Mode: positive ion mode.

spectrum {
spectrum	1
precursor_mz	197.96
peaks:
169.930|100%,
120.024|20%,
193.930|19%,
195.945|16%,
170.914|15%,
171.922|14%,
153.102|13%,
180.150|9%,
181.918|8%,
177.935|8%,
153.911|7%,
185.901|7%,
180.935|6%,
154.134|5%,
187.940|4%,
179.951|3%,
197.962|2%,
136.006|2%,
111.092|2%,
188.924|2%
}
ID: Likely inorganic or metal-containing ion. Confidence 0.80. Retention 28.8 min.

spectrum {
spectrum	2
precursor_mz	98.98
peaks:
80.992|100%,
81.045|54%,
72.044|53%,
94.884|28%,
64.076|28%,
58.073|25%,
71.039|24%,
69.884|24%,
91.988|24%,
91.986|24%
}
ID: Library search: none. No confident formula. Retention 29.3 min.

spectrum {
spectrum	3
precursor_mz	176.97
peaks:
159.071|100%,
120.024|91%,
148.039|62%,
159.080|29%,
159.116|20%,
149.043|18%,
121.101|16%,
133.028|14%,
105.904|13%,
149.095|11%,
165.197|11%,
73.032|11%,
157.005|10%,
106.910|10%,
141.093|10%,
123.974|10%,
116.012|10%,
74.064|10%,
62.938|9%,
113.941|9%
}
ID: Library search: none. No confident formula. Retention 29.4 min.

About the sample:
Source given for the study: environmental samples
MS platform: LTQ Orbitrap Velos Pro
Microcosm type: biotic
Treatment: DBNPA biocide
Time: day 28
Health: hydraulic fracturing impacted
Material: stream water
Setting: Laurel stream
Data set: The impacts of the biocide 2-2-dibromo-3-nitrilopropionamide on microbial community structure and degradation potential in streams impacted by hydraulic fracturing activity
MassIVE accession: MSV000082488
